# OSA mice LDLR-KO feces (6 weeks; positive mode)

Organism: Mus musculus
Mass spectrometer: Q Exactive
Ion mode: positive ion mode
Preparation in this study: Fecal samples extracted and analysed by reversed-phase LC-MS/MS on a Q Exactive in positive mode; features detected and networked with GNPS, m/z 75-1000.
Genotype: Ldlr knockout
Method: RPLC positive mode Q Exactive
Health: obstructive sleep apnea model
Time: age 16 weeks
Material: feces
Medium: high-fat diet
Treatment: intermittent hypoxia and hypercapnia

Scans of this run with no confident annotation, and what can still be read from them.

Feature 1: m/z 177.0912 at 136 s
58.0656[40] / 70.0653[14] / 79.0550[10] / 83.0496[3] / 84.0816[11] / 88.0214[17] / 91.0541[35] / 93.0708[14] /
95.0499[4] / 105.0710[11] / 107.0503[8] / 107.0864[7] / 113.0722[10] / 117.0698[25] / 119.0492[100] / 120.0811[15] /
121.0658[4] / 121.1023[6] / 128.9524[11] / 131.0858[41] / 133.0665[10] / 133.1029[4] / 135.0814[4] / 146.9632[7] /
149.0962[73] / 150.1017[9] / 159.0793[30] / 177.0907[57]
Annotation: Mass differences fit CO to 149.0962, CH2O2 to 131.0858, C2H4O2 to 117.0698. By mass alone: 131.0858 C10H11+, 121.1023 C9H13+, 120.0811 C8H10N+, 117.0698 C9H9+, 107.0864 C8H11+, 107.0503 C7H7O+, 105.0710 C8H9+, 93.0708 C7H9+, 91.0541 C7H7+, 84.0816 C5H10N+, 79.0550 C6H7+, 70.0653 C4H8N+, 58.0656 C3H8N+. Formula: undetermined. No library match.

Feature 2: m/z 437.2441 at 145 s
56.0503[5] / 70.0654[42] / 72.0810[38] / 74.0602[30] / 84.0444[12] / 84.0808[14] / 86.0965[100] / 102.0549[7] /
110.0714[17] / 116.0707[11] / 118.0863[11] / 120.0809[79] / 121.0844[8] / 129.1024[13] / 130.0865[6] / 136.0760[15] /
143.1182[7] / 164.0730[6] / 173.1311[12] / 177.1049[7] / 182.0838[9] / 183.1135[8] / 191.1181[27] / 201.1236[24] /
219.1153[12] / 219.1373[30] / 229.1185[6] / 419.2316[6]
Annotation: By mass alone: 120.0809 C8H10N+, 118.0863 C5H12NO2+, 116.0707 C5H10NO2+, 102.0549 C4H8NO2+, 86.0965 C5H12N+, 84.0808 C5H10N+, 84.0444 C4H6NO+, 74.0602 C3H8NO+, 72.0810 C4H10N+, 70.0654 C4H8N+, 56.0503 C3H6N+. Candidate ion formulas, none certain: C18H37N4O6S+ 0.10; C21H38N2NaO4S+ 0.08. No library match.

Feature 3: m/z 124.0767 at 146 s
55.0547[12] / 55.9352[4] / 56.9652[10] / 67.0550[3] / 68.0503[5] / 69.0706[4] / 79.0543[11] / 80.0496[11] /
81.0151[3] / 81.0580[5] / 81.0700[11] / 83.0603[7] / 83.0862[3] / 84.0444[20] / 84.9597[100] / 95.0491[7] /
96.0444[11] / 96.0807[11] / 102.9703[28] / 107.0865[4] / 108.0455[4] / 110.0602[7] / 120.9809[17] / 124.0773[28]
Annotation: Ion formula probably C7H10NO+. This spectrum alone may not be enough to confirm it.

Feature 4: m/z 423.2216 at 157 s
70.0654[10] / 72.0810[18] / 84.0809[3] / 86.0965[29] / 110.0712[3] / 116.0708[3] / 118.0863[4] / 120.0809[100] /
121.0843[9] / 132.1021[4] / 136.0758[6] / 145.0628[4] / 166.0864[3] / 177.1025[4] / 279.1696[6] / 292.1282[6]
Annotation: C20H31N4O6+; most likely C20H30N4O6 as [M+H]+. No structure assigned. This scan alone may not settle the call. Estimated probability 0.82.
Assigned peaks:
  70.0654 = C4H8N+
  72.0810 = C4H10N+
  86.0965 = C5H12N+
  120.0809 = C8H10N+
  136.0758 = C8H10NO+
  279.1696 = C15H23N2O3+
  292.1282 = C14H18N3O4+

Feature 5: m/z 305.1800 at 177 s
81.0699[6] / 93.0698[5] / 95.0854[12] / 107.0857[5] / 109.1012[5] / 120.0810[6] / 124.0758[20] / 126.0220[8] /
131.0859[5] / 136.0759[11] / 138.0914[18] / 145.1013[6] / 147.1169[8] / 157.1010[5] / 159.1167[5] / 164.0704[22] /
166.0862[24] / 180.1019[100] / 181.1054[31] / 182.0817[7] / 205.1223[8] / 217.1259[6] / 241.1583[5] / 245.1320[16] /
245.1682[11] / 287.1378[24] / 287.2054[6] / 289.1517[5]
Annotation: By mass alone: 159.1167 C12H15+, 157.1010 C12H13+, 147.1169 C11H15+, 145.1013 C11H13+, 120.0810 C8H10N+, 109.1012 C8H13+, 107.0857 C8H11+, 95.0854 C7H11+, 93.0698 C7H9+, 81.0699 C6H9+. Formula: undetermined. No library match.

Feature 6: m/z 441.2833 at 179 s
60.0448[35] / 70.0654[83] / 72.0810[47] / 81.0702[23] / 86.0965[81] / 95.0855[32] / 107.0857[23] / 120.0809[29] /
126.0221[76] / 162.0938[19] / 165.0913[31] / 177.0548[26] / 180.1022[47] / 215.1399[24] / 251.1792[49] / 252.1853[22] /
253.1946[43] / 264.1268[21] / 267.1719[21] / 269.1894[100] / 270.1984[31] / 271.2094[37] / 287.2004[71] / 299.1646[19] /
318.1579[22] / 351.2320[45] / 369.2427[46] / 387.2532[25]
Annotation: Mass differences fit 3 H2O to 387.2532. By mass alone: 120.0809 C8H10N+, 107.0857 C8H11+, 95.0855 C7H11+, 86.0965 C5H12N+, 81.0702 C6H9+, 72.0810 C4H10N+, 70.0654 C4H8N+, 60.0448 C2H6NO+. Formula: undetermined. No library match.

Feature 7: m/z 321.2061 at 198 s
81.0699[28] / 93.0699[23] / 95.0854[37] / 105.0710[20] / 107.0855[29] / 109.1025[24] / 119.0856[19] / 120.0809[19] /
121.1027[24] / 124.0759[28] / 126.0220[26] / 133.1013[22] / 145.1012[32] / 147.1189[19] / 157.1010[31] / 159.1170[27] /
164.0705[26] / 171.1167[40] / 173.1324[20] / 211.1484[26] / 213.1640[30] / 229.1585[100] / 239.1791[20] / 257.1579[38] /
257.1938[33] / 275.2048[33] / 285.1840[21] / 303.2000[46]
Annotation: Mass differences fit 2 H2O to 285.1840. By mass alone: 173.1324 C13H17+, 171.1167 C13H15+, 159.1170 C12H15+, 157.1010 C12H13+, 145.1012 C11H13+, 133.1013 C10H13+, 120.0809 C8H10N+, 119.0856 C9H11+, 107.0855 C8H11+, 105.0710 C8H9+, 95.0854 C7H11+, 93.0699 C7H9+, 81.0699 C6H9+. Formula: undetermined. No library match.

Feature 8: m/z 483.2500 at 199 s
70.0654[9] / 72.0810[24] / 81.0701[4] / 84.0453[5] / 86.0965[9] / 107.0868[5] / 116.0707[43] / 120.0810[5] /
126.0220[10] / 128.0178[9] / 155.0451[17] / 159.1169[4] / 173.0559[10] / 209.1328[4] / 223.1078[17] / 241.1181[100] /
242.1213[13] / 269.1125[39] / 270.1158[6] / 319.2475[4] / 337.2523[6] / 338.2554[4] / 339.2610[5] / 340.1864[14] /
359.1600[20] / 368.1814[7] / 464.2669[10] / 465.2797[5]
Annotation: By mass alone: 116.0707 C5H10NO2+, 86.0965 C5H12N+, 84.0453 C4H6NO+, 72.0810 C4H10N+, 70.0654 C4H8N+. Formula: undetermined. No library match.

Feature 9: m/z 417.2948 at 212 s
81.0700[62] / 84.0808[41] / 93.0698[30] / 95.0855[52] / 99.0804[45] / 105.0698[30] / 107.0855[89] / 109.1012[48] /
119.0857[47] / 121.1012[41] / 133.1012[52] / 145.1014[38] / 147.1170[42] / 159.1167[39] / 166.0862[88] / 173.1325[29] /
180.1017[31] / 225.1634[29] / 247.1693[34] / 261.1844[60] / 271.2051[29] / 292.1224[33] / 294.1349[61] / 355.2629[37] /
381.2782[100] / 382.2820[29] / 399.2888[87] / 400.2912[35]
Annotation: By mass alone: 173.1325 C13H17+, 159.1167 C12H15+, 147.1170 C11H15+, 145.1014 C11H13+, 133.1012 C10H13+, 121.1012 C9H13+, 119.0857 C9H11+, 109.1012 C8H13+, 107.0855 C8H11+, 105.0698 C8H9+, 95.0855 C7H11+, 93.0698 C7H9+, 84.0808 C5H10N+, 81.0700 C6H9+. Formula: undetermined. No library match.

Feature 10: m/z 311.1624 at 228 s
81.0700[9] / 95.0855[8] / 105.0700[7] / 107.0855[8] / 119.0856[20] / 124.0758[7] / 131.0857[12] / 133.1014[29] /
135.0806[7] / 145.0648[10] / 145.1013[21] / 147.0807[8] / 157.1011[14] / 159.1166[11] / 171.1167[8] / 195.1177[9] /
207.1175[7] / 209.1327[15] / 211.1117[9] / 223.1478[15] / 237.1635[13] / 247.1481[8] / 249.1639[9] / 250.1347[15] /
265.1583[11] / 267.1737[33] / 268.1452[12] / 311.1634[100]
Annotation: Ion formula probably C20H23O3+. This spectrum alone may not be enough to confirm it. Estimated probability 0.70.
Assigned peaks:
  81.0700 = C6H9+
  95.0855 = C7H11+
  105.0700 = C8H9+
  107.0855 = C8H11+
  119.0856 = C9H11+
  131.0857 = C10H11+
  133.1014 = C10H13+
  135.0806 = C9H11O+
  145.0648 = C10H9O+
  145.1013 = C11H13+
  147.0807 = C10H11O+
  157.1011 = C12H13+
  159.1166 = C12H15+
  171.1167 = C13H15+
  195.1177 = C15H15+
  207.1175 = C16H15+
  209.1327 = C16H17+
  211.1117 = C15H15O+
  223.1478 = C17H19+
  237.1635 = C18H21+
  247.1481 = C19H19+
  249.1639 = C19H21+
  250.1347 = C18H18O+•
  265.1583 = C19H21O+
  267.1737 = C19H23O+
  268.1452 = C18H20O2+•
  311.1634 = precursor

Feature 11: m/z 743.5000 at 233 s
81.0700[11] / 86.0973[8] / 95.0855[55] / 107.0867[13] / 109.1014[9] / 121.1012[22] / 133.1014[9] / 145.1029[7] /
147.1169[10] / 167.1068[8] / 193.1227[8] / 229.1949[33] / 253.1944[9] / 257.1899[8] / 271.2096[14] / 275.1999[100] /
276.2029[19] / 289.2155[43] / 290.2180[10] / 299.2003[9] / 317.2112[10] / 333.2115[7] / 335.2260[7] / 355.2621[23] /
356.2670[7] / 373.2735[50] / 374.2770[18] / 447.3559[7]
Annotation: By mass alone: 147.1169 C11H15+, 133.1014 C10H13+, 121.1012 C9H13+, 109.1014 C8H13+, 107.0867 C8H11+, 95.0855 C7H11+, 86.0973 C5H12N+, 81.0700 C6H9+. Formula: undetermined. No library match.

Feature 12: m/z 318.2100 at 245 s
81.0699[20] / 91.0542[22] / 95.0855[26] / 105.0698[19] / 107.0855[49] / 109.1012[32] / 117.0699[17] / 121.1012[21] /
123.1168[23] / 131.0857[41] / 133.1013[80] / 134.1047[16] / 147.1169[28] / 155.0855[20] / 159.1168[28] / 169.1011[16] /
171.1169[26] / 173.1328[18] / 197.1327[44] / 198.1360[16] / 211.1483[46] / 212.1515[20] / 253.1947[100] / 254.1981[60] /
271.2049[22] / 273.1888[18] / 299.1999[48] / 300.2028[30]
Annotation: Mass differences fit CH3NO to 273.1888. By mass alone: 123.1168 C9H15+, 117.0699 C9H9+, 109.1012 C8H13+, 107.0855 C8H11+, 105.0698 C8H9+, 95.0855 C7H11+, 91.0542 C7H7+, 81.0699 C6H9+. Formula: undetermined. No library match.

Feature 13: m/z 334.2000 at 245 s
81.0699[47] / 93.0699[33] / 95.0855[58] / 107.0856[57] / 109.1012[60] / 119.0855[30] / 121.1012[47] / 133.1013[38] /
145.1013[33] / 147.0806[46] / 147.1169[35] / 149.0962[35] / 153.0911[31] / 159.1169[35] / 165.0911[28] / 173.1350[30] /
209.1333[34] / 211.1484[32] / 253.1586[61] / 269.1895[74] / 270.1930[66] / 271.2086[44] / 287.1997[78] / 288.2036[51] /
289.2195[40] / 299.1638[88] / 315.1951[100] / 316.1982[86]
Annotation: Mass differences fit H2O + NH3 to 299.1638. By mass alone: 159.1169 C12H15+, 147.1169 C11H15+, 145.1013 C11H13+, 133.1013 C10H13+, 121.1012 C9H13+, 119.0855 C9H11+, 109.1012 C8H13+, 107.0856 C8H11+, 95.0855 C7H11+, 93.0699 C7H9+, 81.0699 C6H9+. Formula: undetermined. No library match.

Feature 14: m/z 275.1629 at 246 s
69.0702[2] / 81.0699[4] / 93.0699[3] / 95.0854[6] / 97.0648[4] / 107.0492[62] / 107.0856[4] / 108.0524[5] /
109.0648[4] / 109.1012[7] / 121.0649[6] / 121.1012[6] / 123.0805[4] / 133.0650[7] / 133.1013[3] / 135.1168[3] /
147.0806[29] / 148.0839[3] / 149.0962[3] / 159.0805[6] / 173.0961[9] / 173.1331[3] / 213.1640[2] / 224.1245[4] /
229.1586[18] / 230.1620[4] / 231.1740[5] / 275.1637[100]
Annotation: [M+H]+ of C17H22O3; best candidate, uncertain: Podocarpic acid, CC1(C(=O)O)CCCC2(C)c3cc(O)ccc3CCC12. Estimated probability 0.53.
Assigned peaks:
  81.0699 = C6H9+
  93.0699 = C7H9+
  95.0854 = C7H11+
  97.0648 = C6H9O+
  107.0492 = C7H7O+
  107.0856 = C8H11+
  109.0648 = C7H9O+
  109.1012 = C8H13+
  121.0649 = C8H9O+
  121.1012 = C9H13+
  123.0805 = C8H11O+
  133.0650 = C9H9O+
  133.1013 = C10H13+
  135.1168 = C10H15+
  147.0806 = C10H11O+
  149.0962 = C10H13O+
  159.0805 = C11H11O+
  173.0961 = C12H13O+
  173.1331 = C13H17+
  229.1586 = C16H21O+
  231.1740 = C16H23O+
  275.1637 = precursor
Possible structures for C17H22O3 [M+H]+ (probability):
  Podocarpic acid, CC1(C(=O)O)CCCC2(C)c3cc(O)ccc3CCC12, p=0.53
  13-Hydroxy-8,11,13-podocarpatrien-18-oic acid, CC1(C(=O)O)CCCC2(C)c3ccc(O)cc3CCC12, p=0.16
  other, p=0.31

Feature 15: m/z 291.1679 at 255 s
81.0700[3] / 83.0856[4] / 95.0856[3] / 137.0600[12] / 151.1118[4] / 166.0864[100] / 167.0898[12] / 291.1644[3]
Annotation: Ion formula probably C16H23N2O3+. Estimated probability 0.64.
Assigned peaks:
  83.0856 = C6H11+
  137.0600 = C8H9O2+
  151.1118 = C10H15O+
  166.0864 = C9H12NO2+
Possible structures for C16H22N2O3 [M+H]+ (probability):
  3-[N-(cyclohexylcarbamoyl)anilino]propanoic acid, O=C(O)CCN(C(=O)NC1CCCCC1)c1ccccc1, p=0.07
  3-[N-(cyclopentylmethylcarbamoyl)anilino]propanoic acid, O=C(O)CCN(C(=O)NCC1CCCC1)c1ccccc1, p=0.04
  other, p=0.89

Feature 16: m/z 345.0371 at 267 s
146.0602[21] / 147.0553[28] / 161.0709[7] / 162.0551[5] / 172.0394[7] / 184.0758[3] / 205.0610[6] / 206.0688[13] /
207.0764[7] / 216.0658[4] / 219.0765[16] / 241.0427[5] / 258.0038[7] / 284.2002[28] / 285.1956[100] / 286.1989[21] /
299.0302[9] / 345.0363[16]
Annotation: Probably not a sample metabolite as such: calcium adduct ion, CaC12H14N2O6Na+. Estimated probability 0.51.

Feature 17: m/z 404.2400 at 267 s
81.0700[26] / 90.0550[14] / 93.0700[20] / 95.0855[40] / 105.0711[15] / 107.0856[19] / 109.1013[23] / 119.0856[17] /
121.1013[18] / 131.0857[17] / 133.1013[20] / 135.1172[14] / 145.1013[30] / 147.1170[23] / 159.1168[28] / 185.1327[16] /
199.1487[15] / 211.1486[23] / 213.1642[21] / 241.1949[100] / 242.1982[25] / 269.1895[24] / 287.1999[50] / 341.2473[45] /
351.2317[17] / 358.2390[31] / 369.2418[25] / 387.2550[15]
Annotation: C23H34NO5+; most likely C23H33NO5 as [M+H]+. No structure assigned. Estimated probability 0.81.
Assigned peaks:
  81.0700 = C6H9+
  90.0550 = C3H8NO2+
  93.0700 = C7H9+
  95.0855 = C7H11+
  105.0711 = C8H9+
  107.0856 = C8H11+
  109.1013 = C8H13+
  119.0856 = C9H11+
  121.1013 = C9H13+
  131.0857 = C10H11+
  133.1013 = C10H13+
  135.1172 = C10H15+
  145.1013 = C11H13+
  147.1170 = C11H15+
  159.1168 = C12H15+
  185.1327 = C14H17+
  199.1487 = C15H19+
  211.1486 = C16H19+
  213.1642 = C16H21+
  241.1949 = C18H25+
  269.1895 = C19H25O+
  287.1999 = C19H27O2+
  358.2390 = C22H32NO3+

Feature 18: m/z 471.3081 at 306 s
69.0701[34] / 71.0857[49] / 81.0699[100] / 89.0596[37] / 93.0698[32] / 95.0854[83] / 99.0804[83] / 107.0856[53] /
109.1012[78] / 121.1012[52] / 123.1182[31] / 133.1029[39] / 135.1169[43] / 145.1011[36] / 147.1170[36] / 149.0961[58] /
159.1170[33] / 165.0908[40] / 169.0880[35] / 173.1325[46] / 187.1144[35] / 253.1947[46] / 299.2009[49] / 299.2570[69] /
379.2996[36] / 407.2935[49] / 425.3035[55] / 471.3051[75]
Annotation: Mass differences fit CH2O2 to 425.3035, CH2O2 + H2O to 407.2935. By mass alone: 173.1325 C13H17+, 159.1170 C12H15+, 147.1170 C11H15+, 145.1011 C11H13+, 135.1169 C10H15+, 121.1012 C9H13+, 109.1012 C8H13+, 107.0856 C8H11+, 95.0854 C7H11+, 93.0698 C7H9+, 89.0596 C4H9O2+, 81.0699 C6H9+, 71.0857 C5H11+, 69.0701 C5H9+. Formula: undetermined. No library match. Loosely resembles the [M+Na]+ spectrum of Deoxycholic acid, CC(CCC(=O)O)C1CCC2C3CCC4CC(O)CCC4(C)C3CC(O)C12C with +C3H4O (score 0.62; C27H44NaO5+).

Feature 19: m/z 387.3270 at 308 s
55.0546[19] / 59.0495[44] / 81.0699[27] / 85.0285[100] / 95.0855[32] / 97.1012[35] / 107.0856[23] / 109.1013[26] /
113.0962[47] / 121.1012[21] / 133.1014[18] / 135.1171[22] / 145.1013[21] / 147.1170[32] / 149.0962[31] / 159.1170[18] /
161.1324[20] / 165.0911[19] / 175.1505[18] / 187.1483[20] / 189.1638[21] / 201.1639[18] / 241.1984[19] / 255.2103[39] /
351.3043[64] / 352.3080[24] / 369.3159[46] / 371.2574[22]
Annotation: Ion formula probably C26H43O2+. Another ion of the same compound would help confirm this. Estimated probability 0.59.
Assigned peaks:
  55.0546 = C4H7+
  59.0495 = C3H7O+
  81.0699 = C6H9+
  85.0285 = C4H5O2+
  95.0855 = C7H11+
  97.1012 = C7H13+
  107.0856 = C8H11+
  109.1013 = C8H13+
  113.0962 = C7H13O+
  121.1012 = C9H13+
  133.1014 = C10H13+
  135.1171 = C10H15+
  145.1013 = C11H13+
  147.1170 = C11H15+
  149.0962 = C10H13O+
  159.1170 = C12H15+
  161.1324 = C12H17+
  165.0911 = C10H13O2+
  187.1483 = C14H19+
  189.1638 = C14H21+
  201.1639 = C15H21+
  255.2103 = C19H27+
  351.3043 = C26H39+
  369.3159 = C26H41O+
